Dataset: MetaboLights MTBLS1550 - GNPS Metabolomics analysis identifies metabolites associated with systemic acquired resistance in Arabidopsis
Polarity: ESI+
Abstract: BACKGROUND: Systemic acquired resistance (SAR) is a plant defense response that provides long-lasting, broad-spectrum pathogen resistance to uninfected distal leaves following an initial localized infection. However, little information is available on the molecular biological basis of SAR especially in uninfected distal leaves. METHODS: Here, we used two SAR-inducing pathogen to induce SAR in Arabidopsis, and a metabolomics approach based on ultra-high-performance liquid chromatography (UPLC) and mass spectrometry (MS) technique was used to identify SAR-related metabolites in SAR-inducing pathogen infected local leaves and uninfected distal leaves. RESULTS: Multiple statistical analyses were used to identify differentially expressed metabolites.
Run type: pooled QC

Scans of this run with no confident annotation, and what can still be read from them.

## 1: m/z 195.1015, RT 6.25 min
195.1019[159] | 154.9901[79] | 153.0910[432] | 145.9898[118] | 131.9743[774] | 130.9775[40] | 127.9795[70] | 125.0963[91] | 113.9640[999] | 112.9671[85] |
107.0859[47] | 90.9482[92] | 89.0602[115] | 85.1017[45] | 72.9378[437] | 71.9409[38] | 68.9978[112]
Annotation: Ion C11H15O3+, likely [M+H]+ of C11H14O3; structure open. Some main peaks are unassigned, so the spectrum may be mixed.

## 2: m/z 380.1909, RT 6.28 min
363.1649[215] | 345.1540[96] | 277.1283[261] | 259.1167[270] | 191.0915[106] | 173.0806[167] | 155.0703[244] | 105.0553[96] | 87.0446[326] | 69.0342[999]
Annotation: Likely CC(O)CC(=O)OC(C)CC(=O)OC(C)CC(=O)OC(C)CC(=O)O (C16H26O9, [M+NH4]+). Likely class: Carboxylic acids and derivatives.
Fragment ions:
  m/z 69.0342 C4H5O+
  m/z 87.0446 C4H7O2+
  m/z 105.0553 C4H9O3+
  m/z 155.0703 C8H11O3+
  m/z 173.0806 C8H13O4+
  m/z 191.0915 C8H15O5+
  m/z 277.1283 C12H21O7+
  m/z 363.1649 C16H27O9+ loss of NH3
Possible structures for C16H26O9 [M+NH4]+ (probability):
  CC(O)CC(=O)OC(C)CC(=O)OC(C)CC(=O)OC(C)CC(=O)O 0.77
  something else 0.23

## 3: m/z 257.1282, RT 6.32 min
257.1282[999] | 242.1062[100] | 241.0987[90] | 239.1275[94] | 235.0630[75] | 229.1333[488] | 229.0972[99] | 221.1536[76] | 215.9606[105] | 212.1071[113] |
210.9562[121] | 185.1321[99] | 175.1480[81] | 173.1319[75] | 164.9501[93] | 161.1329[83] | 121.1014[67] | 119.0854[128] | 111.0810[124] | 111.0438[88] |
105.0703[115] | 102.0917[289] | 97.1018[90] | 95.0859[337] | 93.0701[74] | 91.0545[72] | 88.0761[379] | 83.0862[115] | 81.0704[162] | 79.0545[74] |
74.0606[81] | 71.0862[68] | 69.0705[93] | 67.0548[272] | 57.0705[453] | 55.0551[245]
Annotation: Ion formula probably C15H17N2O2+.
Fragment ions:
  m/z 55.0551 C4H7+
  m/z 57.0705 C4H9+
  m/z 67.0548 C5H7+
  m/z 69.0705 C5H9+
  m/z 71.0862 C5H11+
  m/z 74.0606 C3H8NO+
  m/z 79.0545 C6H7+
  m/z 81.0704 C6H9+
  m/z 83.0862 C6H11+
  m/z 88.0761 C4H10NO+
  m/z 91.0545 C7H7+
  m/z 93.0701 C7H9+
  m/z 95.0859 C7H11+
  m/z 97.1018 C7H13+
  m/z 102.0917 C5H12NO+
  m/z 105.0703 C8H9+
  m/z 111.0438 C6H7O2+
  m/z 111.0810 C7H11O+
  m/z 119.0854 C9H11+
  m/z 121.1014 C9H13+
  m/z 161.1329 C12H17+ loss of C3N2O2
  m/z 173.1319 C13H17+ loss of C2N2O2
  m/z 185.1321 C14H17+ loss of CN2O2
  m/z 212.1071 C14H14NO+ loss of CH3NO
  m/z 229.0972 C13H13N2O2+ loss of C2H4
  m/z 229.1333 C14H17N2O+ loss of CO
  m/z 241.0987 C14H13N2O2+ loss of CH4
  m/z 242.1062 C14H14N2O2+•
  m/z 257.1282 C15H17N2O2+ precursor
